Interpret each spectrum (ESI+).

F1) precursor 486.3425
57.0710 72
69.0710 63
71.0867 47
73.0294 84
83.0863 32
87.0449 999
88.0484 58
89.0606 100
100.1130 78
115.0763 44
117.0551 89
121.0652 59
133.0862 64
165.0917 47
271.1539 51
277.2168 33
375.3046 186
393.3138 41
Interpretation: Likely formula C26H44O7 ([M+NH4]+, ion C26H48NO7+). Confidence 0.85. Elutes at 16.1 min.
Peaks: 271.1539 C14H23O5+; 165.0917 C10H13O2+; 117.0551 C5H9O3+; 115.0763 C6H11O2+; 87.0449 C4H7O2+; 73.0294 C3H5O2+; 71.0867 C5H11+; 69.0710 C5H9+; 57.0710 C4H9+
Possible structures for C26H44O7 [M+NH4]+ (probability): CCCCCCCCc1ccc(OCCOCCOCCOCCOCCOC(C)=O)cc1 0.12; something else 0.88

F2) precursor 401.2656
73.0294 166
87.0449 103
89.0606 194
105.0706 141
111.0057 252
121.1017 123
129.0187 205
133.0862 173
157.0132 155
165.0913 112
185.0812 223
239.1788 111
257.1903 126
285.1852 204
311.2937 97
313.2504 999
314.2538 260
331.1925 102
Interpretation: Likely formula C23H38O4 ([M+Na]+, ion C23H38NaO4+). Confidence 0.79. Elutes at 16.7 min.
Peaks: 313.2504 C20H34NaO+ loss of C3H4O3; 257.1903 C18H25O+ loss of C5H13NaO3; 185.0812 C9H13O4+; 165.0913 C10H13O2+; 129.0187 C5H5O4+; 121.1017 C9H13+; 111.0057 C3H4NaO3+; 105.0706 C8H9+; 87.0449 C4H7O2+; 73.0294 C3H5O2+

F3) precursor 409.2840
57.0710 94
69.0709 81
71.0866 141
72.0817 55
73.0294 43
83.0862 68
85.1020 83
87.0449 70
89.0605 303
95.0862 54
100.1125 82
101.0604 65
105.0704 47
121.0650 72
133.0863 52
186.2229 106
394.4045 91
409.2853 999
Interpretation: By mass alone: 133.0863 C6H13O3+, 105.0704 C8H9+, 101.0604 C5H9O2+, 100.1125 C6H14N+, 95.0862 C7H11+, 89.0605 C4H9O2+, 87.0449 C4H7O2+, 85.1020 C6H13+, 83.0862 C6H11+, 73.0294 C3H5O2+, 72.0817 C4H10N+, 71.0866 C5H11+, 69.0709 C5H9+. Often a marker: 133.0863 (polyethylene glycol unit), 89.0605 (polyethylene glycol unit); isomers are possible. Elutes at 16.3 min.

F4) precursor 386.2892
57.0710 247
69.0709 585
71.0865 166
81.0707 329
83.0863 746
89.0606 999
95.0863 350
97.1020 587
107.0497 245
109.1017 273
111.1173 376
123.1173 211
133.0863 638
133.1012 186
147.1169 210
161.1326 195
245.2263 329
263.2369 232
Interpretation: Best ion formula, uncertain: C21H40NO5+. Confidence 0.77. Elutes at 16.1 min.
Peaks: 263.2369 C18H31O+ loss of C3H9NO4; 245.2263 C18H29+ loss of C3H11NO5; 161.1326 C12H17+; 147.1169 C11H15+; 133.1012 C10H13+; 123.1173 C9H15+; 111.1173 C8H15+; 109.1017 C8H13+; 107.0497 C7H7O+; 97.1020 C7H13+; 95.0863 C7H11+; 83.0863 C6H11+; 81.0707 C6H9+; 71.0865 C5H11+; 69.0709 C5H9+; 57.0710 C4H9+

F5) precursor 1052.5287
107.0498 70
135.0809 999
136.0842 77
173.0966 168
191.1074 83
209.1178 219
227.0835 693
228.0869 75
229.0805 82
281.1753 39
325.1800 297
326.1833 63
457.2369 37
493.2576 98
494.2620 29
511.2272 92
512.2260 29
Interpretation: By mass alone: 107.0498 C7H7O+. Elutes at 16.1 min.

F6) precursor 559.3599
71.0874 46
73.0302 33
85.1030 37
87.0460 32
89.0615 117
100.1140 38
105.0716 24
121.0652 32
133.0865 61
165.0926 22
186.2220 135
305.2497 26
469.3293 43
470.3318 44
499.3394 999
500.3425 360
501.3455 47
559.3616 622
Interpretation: Likely formula C31H52O7 ([M+Na]+, ion C31H52NaO7+). Confidence 0.89. Elutes at 16.2 min.
Peaks: 559.3616 precursor; 499.3394 C29H48NaO5+ loss of C2H4O2; 469.3293 C28H46NaO4+ loss of C3H6O3

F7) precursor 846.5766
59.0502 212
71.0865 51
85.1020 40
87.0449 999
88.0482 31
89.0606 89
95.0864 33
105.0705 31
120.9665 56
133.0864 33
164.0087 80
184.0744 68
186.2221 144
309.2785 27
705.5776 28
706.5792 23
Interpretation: By mass alone: 89.0606 C4H9O2+, 87.0449 C4H7O2+, 71.0865 C5H11+. Elutes at 16.6 min.

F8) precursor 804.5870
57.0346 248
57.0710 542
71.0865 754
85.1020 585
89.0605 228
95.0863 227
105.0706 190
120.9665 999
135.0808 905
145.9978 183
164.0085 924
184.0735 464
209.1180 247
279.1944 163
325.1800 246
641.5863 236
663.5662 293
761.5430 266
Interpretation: Best ion formula, uncertain: C45H84NNaO7P+. Class: Glycerophospholipids. Confidence 0.84. Elutes at 16.0 min.
Peaks: 279.1944 C15H28NaO3+; 209.1180 C12H17O3+; 164.0085 C2H8NNaO4P+; 145.9978 C2H6NNaO3P+; 105.0706 C8H9+; 95.0863 C7H11+; 85.1020 C6H13+; 71.0865 C5H11+; 57.0710 C4H9+; 57.0346 C3H5O+

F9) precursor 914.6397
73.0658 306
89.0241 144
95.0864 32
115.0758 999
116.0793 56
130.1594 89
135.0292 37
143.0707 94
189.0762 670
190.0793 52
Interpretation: By mass alone: 130.1594 C8H20N+, 115.0758 C6H11O2+, 89.0241 C3H5O3+, 73.0658 C4H9O+. Elutes at 16.4 min.

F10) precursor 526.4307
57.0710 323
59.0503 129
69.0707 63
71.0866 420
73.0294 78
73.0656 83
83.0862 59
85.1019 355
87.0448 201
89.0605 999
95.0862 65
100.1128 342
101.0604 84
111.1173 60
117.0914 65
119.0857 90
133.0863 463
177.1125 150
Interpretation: Best ion formula, uncertain: C27H60NO8+. Class: Organooxygen compounds. Confidence 0.81. Elutes at 16.2 min.
Peaks: 119.0857 C9H11+; 117.0914 C6H13O2+; 111.1173 C8H15+; 101.0604 C5H9O2+; 95.0862 C7H11+; 87.0448 C4H7O2+; 85.1019 C6H13+; 83.0862 C6H11+; 73.0656 C4H9O+; 73.0294 C3H5O2+; 71.0866 C5H11+; 69.0707 C5H9+; 59.0503 C3H7O+; 57.0710 C4H9+

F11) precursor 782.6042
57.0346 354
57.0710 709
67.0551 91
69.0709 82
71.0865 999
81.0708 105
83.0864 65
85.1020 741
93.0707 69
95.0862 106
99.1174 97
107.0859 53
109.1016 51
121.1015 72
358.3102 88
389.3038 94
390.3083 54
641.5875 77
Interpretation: Best ion formula, uncertain: C45H85NO7P+. Confidence 0.78. Elutes at 16.6 min.
Peaks: 641.5875 C43H77O3+ loss of C2H8NO4P; 358.3102 C24H40NO+; 121.1015 C9H13+; 109.1016 C8H13+; 107.0859 C8H11+; 99.1174 C7H15+; 95.0862 C7H11+; 93.0707 C7H9+; 85.1020 C6H13+; 83.0864 C6H11+; 81.0708 C6H9+; 71.0865 C5H11+; 69.0709 C5H9+; 67.0551 C5H7+; 57.0710 C4H9+; 57.0346 C3H5O+

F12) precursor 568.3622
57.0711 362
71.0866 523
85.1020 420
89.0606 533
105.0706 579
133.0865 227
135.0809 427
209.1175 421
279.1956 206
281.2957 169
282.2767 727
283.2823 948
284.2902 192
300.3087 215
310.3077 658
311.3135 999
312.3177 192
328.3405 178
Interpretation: Best ion formula, uncertain: C34H50NO6+. A better scan would help confirm this. Elutes at 16.3 min.

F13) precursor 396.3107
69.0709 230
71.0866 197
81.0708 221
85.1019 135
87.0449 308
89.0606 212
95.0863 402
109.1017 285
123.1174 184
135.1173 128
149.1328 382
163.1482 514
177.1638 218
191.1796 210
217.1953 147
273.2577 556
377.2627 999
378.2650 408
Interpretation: Likely formula C23H38O4 ([M+NH4]+, ion C23H42NO4+). Class: Prenol lipids. Confidence 0.99. Elutes at 16.7 min.
Peaks: 273.2577 C20H33+ loss of C3H9NO4; 217.1953 C16H25+ loss of C7H17NO4; 191.1796 C14H23+; 177.1638 C13H21+; 163.1482 C12H19+; 149.1328 C11H17+; 135.1173 C10H15+; 123.1174 C9H15+; 109.1017 C8H13+; 95.0863 C7H11+; 87.0449 C4H7O2+; 85.1019 C6H13+; 81.0708 C6H9+; 71.0866 C5H11+; 69.0709 C5H9+

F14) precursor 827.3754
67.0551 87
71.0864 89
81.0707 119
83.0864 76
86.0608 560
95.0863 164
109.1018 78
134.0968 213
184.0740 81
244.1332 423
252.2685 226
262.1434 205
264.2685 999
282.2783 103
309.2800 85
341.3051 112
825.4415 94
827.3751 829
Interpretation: By mass alone: 134.0968 C9H12N+, 109.1018 C8H13+, 95.0863 C7H11+, 86.0608 C4H8NO+, 83.0864 C6H11+, 81.0707 C6H9+, 71.0864 C5H11+, 67.0551 C5H7+. Elutes at 16.3 min.

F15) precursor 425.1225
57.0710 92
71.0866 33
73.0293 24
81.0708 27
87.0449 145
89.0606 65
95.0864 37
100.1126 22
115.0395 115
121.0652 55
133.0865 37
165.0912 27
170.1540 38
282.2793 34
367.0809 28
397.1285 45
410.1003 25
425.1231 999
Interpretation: Likely formula C23H20O8 ([M+H]+, ion C23H21O8+). Confidence 0.83. Elutes at 16.0 min.
Peaks: 425.1231 precursor; 410.1003 C22H18O8+•; 397.1285 C22H21O7+ loss of CO; 367.0809 C20H15O7+ loss of C3H6O; 165.0912 C10H13O2+; 115.0395 C5H7O3+; 95.0864 C7H11+; 89.0606 C4H9O2+; 87.0449 C4H7O2+; 81.0708 C6H9+; 73.0293 C3H5O2+; 71.0866 C5H11+; 57.0710 C4H9+

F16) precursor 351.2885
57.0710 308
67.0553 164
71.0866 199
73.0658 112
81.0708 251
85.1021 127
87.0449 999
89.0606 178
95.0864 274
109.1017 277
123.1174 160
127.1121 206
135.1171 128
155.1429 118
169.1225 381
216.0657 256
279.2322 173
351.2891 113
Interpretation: Best ion formula, uncertain: C22H39O3+. Confidence 0.58. Elutes at 16.4 min.
Peaks: 279.2322 C18H31O2+ loss of C4H8O; 169.1225 C10H17O2+ loss of C12H22O; 155.1429 C10H19O+ loss of C12H20O2; 135.1171 C10H15+; 127.1121 C8H15O+; 123.1174 C9H15+; 109.1017 C8H13+; 95.0864 C7H11+; 87.0449 C4H7O2+; 85.1021 C6H13+; 81.0708 C6H9+; 73.0658 C4H9O+; 71.0866 C5H11+; 67.0553 C5H7+; 57.0710 C4H9+

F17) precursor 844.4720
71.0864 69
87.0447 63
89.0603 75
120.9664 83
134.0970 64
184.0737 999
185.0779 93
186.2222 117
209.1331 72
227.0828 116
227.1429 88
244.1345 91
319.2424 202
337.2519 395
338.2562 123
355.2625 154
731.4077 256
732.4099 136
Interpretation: By mass alone: 134.0970 C9H12N+, 89.0603 C4H9O2+, 87.0447 C4H7O2+, 71.0864 C5H11+. Elutes at 16.2 min.

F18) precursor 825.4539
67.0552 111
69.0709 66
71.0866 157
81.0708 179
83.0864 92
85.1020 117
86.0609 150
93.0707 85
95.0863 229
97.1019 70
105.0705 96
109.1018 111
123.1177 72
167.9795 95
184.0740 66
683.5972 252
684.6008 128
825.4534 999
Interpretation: By mass alone: 123.1177 C9H15+, 109.1018 C8H13+, 105.0705 C8H9+, 97.1019 C7H13+, 95.0863 C7H11+, 93.0707 C7H9+, 86.0609 C4H8NO+, 85.1020 C6H13+, 83.0864 C6H11+, 81.0708 C6H9+, 71.0866 C5H11+, 69.0709 C5H9+, 67.0552 C5H7+. Elutes at 16.0 min.

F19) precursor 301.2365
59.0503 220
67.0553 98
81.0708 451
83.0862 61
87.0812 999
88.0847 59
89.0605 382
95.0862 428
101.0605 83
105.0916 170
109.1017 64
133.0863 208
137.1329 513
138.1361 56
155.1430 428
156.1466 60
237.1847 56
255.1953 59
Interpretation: Best ion formula, uncertain: C17H33O4+. Confidence 0.63. Elutes at 16.3 min.
Peaks: 255.1953 C15H27O3+ loss of C2H6O; 237.1847 C15H25O2+ loss of C2H8O2; 155.1430 C10H19O+ loss of C7H14O3; 137.1329 C10H17+ loss of C7H16O4; 109.1017 C8H13+ loss of C9H20O4; 105.0916 C5H13O2+ loss of C12H20O2; 101.0605 C5H9O2+; 95.0862 C7H11+; 87.0812 C5H11O+; 83.0862 C6H11+; 81.0708 C6H9+; 67.0553 C5H7+; 59.0503 C3H7O+

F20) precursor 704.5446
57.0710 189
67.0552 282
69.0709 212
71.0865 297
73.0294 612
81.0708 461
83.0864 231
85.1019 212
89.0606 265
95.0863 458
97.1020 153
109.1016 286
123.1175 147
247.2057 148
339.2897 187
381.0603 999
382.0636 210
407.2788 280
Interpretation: Best ion formula, uncertain: C40H75NNaO7+. Another ion of the same compound would help confirm this. Confidence 0.68. Elutes at 16.6 min.
Peaks: 247.2057 C17H27O+; 123.1175 C9H15+; 109.1016 C8H13+; 97.1020 C7H13+; 95.0863 C7H11+; 85.1019 C6H13+; 83.0864 C6H11+; 81.0708 C6H9+; 73.0294 C3H5O2+; 71.0865 C5H11+; 69.0709 C5H9+; 67.0552 C5H7+; 57.0710 C4H9+

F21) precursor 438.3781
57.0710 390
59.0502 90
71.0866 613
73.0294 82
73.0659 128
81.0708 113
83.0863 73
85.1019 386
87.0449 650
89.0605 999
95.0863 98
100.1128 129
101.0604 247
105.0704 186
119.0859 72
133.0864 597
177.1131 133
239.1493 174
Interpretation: Best ion formula, uncertain: C23H52NO6+. Confidence 0.58. Elutes at 16.4 min.
Peaks: 239.1493 C10H23O6+ loss of C13H29N; 119.0859 C9H11+; 105.0704 C8H9+; 101.0604 C5H9O2+; 95.0863 C7H11+; 87.0449 C4H7O2+; 85.1019 C6H13+; 83.0863 C6H11+; 81.0708 C6H9+; 73.0659 C4H9O+; 73.0294 C3H5O2+; 71.0866 C5H11+; 59.0502 C3H7O+; 57.0710 C4H9+
Possible structures for C23H48O6 [M+NH4]+ (probability): 2-[2-[2-[2-(2-tridecoxyethoxy)ethoxy]ethoxy]ethoxy]ethanol, CCCCCCCCCCCCCOCCOCCOCCOCCOCCO 0.38; something else 0.62

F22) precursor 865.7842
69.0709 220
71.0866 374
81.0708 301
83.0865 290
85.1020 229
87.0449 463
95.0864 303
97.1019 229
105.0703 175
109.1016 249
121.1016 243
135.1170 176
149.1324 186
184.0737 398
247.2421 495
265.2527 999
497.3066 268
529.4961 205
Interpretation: By mass alone: 149.1324 C11H17+, 135.1170 C10H15+, 121.1016 C9H13+, 109.1016 C8H13+, 105.0703 C8H9+, 97.1019 C7H13+, 95.0864 C7H11+, 87.0449 C4H7O2+, 85.1020 C6H13+, 83.0865 C6H11+, 81.0708 C6H9+, 71.0866 C5H11+, 69.0709 C5H9+. Elutes at 16.6 min.

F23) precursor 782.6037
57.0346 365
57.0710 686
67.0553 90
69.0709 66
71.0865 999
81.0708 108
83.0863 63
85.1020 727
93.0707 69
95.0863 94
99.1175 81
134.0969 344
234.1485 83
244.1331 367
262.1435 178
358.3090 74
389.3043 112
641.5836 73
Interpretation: Likely the lipid PE O-40:4 (C45H84NO7P, [M+H]+). Confidence 0.76. Elutes at 16.2 min.
Peaks: 389.3043 C25H41O3+; 262.1435 C15H20NO3+; 244.1331 C15H18NO2+; 234.1485 C14H20NO2+; 134.0969 C9H12N+; 99.1175 C7H15+; 95.0863 C7H11+; 93.0707 C7H9+; 85.1020 C6H13+; 83.0863 C6H11+; 81.0708 C6H9+; 71.0865 C5H11+; 69.0709 C5H9+; 67.0553 C5H7+; 57.0710 C4H9+; 57.0346 C3H5O+

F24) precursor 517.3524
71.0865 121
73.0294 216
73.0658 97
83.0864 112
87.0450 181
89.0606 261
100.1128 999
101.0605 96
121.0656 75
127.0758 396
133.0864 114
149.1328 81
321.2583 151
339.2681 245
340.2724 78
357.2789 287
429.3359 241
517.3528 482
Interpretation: By mass alone: 149.1328 C11H17+, 133.0864 C6H13O3+, 127.0758 C7H11O2+, 101.0605 C5H9O2+, 100.1128 C6H14N+, 89.0606 C4H9O2+, 87.0450 C4H7O2+, 83.0864 C6H11+, 73.0658 C4H9O+, 73.0294 C3H5O2+, 71.0865 C5H11+. Often a marker: 89.0606 (polyethylene glycol unit); isomers are possible. Elutes at 16.6 min.

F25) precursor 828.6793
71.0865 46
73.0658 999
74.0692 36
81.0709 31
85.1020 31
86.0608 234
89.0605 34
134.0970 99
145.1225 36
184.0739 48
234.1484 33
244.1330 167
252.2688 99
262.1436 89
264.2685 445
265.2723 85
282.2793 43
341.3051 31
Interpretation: By mass alone: 134.0970 C9H12N+, 86.0608 C4H8NO+, 73.0658 C4H9O+. Elutes at 16.4 min.

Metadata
Organism: Fusarium fujikuroi
Acquired on: Q Exactive
This injection: treatment: conditioned medium of R. solanacearum GMI1000 (ralsolamycin producer); medium: low-nitrogen ICI medium (6 mM NH4NO3); material: culture extract
Title: Fusarium
